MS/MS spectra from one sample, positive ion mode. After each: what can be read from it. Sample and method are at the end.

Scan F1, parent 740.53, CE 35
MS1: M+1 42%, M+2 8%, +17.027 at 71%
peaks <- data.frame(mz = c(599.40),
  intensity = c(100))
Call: Ion formula probably C39H76NNaO8P+. This ion alone may not settle the call. RT 2825 s.

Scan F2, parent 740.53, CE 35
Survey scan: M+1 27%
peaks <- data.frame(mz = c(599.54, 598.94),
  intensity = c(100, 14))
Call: Ion formula probably C41H75NO8P+. A better scan would help confirm this. RT 2936 s.

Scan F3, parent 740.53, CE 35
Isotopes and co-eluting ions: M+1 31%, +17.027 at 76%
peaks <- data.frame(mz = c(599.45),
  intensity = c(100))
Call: Ion formula probably C41H75NO8P+. A better scan would help confirm this. RT 2923 s.

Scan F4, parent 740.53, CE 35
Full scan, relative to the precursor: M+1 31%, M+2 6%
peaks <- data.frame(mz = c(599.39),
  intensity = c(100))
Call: Tentatively the lipid PE 34:1 (C39H76NO8P, [M+Na]+). This ion alone may not settle the call. RT 2809 s.

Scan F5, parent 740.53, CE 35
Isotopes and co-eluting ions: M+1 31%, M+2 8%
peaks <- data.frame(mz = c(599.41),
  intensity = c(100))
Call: Ion formula probably C39H76NNaO8P+. This ion alone may not settle the call. RT 2815 s.

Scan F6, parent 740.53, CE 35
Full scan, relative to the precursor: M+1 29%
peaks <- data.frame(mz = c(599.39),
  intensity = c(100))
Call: Ion formula probably C39H76NNaO8P+. This ion alone may not settle the call. RT 2817 s.

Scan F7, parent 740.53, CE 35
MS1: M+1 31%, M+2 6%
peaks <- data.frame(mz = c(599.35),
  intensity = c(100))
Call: Ion formula probably C41H75NO8P+. A better scan would help confirm this. RT 2934 s.

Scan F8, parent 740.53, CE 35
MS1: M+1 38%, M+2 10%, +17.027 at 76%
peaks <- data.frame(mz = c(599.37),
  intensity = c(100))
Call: Ion formula probably C39H76NNaO8P+. This ion alone may not settle the call. RT 2820 s.

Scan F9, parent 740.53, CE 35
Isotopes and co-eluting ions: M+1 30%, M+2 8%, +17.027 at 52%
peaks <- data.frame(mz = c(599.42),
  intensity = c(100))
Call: Ion formula probably C39H76NNaO8P+. This ion alone may not settle the call. RT 2831 s.

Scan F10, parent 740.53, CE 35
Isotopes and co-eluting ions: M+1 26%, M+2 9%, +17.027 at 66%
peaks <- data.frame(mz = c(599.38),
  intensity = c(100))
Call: Ion formula probably C41H75NO8P+. A better scan would help confirm this. RT 2924 s.

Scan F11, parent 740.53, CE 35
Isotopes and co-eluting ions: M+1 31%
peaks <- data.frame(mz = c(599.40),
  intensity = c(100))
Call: Ion formula probably C41H75NO8P+. A better scan would help confirm this. RT 2921 s.

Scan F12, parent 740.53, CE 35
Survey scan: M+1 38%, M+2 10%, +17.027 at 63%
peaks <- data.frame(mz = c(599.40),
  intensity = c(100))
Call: Ion formula probably C39H76NNaO8P+. This ion alone may not settle the call. RT 2824 s.

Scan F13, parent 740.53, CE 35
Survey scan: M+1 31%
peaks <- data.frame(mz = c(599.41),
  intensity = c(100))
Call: Ion formula probably C41H75NO8P+. A better scan would help confirm this. RT 2932 s.

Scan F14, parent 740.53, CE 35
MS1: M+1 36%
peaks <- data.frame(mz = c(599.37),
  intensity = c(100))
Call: Ion formula probably C41H75NO8P+. A better scan would help confirm this. RT 2929 s.

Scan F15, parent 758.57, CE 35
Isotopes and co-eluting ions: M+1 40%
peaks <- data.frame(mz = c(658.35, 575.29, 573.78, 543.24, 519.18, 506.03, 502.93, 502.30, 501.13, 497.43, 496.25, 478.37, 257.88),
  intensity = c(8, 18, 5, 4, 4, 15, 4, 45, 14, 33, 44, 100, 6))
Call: Ion formula probably C42H81NO8P+. A better scan would help confirm this. RT 2730 s.

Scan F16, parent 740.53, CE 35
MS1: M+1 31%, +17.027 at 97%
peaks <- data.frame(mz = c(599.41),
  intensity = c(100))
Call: Ion formula probably C41H75NO8P+. A better scan would help confirm this. RT 2939 s.

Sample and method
The study covers: Solanum lycopersicum, Solanum peruvianum, Solanum pennellii, Solanum galapagense
Acquired on: LTQ-FT (Thermo Fisher Scientific)
Sample metadata: organism: Solanum lycopersicum; cultivar: Furikoma; tissue: fruit
Study: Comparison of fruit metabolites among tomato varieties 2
